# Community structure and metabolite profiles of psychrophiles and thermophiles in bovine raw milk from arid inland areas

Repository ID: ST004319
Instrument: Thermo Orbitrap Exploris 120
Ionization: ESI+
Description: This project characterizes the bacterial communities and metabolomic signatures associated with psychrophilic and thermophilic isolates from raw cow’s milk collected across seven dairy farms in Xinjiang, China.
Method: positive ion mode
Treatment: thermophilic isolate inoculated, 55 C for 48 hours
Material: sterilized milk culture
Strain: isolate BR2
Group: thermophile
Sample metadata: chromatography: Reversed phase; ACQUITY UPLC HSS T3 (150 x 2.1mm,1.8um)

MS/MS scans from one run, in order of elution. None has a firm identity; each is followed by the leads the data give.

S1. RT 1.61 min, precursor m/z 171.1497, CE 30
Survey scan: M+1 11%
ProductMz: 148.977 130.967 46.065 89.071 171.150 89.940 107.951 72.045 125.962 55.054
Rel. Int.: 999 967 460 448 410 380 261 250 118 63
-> Tentative composition C9H19N2O+. Some main peaks are unassigned, so the spectrum may be mixed.

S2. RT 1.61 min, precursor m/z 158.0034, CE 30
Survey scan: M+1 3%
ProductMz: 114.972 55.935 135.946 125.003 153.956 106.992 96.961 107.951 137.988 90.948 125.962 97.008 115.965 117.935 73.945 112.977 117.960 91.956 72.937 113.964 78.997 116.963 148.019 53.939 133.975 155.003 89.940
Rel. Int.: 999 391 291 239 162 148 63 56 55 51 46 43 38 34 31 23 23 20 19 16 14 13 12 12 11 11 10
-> Likely inorganic or metal-containing ion.

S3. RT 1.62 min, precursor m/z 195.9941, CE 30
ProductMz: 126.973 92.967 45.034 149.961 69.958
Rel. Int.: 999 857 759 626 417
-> Likely inorganic or metal-containing ion.

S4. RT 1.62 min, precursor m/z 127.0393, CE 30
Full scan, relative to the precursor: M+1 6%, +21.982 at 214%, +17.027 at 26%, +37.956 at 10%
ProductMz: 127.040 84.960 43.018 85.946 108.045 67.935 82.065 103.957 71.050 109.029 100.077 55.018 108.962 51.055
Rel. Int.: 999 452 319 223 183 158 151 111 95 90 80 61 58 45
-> The ion is C6H7O3+.

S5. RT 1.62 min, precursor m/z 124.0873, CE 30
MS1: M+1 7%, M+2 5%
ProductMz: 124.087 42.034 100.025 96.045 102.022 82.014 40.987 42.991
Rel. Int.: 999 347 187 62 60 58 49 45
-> Tentative composition C6H10N3+.

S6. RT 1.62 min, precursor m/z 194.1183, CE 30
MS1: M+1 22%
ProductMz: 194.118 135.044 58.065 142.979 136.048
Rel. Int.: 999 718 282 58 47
annotation: [C11H16NO2+ precursor] [C8H7O2+ (C3H9N lost)] [C3H8N+] - -
-> Ion C11H16NO2+, likely [M+H]+ of C11H15NO2; structure open.
Possible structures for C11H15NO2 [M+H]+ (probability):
1,3-Benzodioxolylbutanamine, CCC(N)Cc1ccc2c(c1)OCO2, p=0.28
other, p=0.72

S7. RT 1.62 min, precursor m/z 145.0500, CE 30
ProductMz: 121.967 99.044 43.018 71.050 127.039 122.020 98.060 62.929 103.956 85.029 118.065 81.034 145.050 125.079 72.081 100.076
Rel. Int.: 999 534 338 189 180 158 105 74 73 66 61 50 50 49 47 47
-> The ion is C6H9O4+. Some main peaks are unassigned, so the spectrum may be mixed. The spectrum may be mixed.

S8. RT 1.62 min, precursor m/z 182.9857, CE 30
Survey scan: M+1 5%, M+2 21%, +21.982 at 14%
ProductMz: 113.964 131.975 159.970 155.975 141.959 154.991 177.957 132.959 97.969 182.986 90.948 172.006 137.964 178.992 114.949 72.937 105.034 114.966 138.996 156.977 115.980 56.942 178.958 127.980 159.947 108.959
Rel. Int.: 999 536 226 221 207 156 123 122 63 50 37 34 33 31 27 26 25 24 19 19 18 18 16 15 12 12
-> Likely inorganic or metal-containing ion.

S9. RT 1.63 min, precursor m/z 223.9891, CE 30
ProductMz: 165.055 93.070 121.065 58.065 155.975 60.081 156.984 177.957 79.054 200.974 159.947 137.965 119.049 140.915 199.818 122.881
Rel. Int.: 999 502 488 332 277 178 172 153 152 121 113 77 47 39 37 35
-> Unknown. The spectrum may be mixed.

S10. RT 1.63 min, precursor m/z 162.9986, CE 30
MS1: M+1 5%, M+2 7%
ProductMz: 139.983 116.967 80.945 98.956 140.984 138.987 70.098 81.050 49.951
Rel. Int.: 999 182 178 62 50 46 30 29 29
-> Likely inorganic or metal-containing ion.

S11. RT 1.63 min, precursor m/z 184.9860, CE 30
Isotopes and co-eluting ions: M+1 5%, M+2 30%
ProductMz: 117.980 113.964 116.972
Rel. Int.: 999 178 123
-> Likely inorganic or metal-containing ion. A better scan would help confirm this.

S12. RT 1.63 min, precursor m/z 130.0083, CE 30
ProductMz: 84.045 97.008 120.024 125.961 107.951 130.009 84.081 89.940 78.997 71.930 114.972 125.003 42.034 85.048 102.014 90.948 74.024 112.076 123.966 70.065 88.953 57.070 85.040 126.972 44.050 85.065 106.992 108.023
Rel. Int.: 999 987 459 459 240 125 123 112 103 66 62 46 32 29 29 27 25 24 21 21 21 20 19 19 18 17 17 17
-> Reads as aluminium adduct ion (AlC3H5NO3+). The spectrum may be mixed.

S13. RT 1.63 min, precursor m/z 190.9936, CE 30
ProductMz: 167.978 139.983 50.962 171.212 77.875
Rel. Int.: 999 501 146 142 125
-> Likely inorganic or metal-containing ion.

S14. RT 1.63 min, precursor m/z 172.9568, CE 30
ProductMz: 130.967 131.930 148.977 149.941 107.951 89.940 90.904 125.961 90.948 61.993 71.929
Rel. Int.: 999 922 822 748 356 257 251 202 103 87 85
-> Likely inorganic or metal-containing ion. The spectrum may be mixed.

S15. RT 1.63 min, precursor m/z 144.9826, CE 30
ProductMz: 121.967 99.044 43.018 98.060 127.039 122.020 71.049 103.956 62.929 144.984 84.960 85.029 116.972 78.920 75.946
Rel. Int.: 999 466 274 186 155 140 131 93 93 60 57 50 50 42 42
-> Unassigned. The spectrum may be mixed.

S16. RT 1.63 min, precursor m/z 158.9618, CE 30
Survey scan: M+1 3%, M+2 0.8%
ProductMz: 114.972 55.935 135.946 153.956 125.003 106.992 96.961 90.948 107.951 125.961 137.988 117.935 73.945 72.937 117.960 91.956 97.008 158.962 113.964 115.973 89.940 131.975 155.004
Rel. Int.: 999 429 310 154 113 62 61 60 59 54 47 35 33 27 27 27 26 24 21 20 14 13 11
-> Likely inorganic or metal-containing ion.

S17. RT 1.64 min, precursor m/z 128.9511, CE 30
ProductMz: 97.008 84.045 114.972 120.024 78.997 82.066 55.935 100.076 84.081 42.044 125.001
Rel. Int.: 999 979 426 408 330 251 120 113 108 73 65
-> No annotation.

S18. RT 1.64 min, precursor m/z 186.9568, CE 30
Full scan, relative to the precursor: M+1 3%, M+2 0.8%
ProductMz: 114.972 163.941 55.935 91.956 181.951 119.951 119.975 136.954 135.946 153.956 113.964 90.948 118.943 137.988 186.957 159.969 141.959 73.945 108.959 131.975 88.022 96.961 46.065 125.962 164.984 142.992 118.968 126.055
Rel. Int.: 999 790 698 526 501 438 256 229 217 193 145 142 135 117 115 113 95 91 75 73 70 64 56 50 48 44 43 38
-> Likely inorganic or metal-containing ion.

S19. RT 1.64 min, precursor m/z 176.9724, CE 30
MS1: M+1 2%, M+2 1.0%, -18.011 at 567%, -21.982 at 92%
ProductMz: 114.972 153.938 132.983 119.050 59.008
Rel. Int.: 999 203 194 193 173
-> Likely inorganic or metal-containing ion.
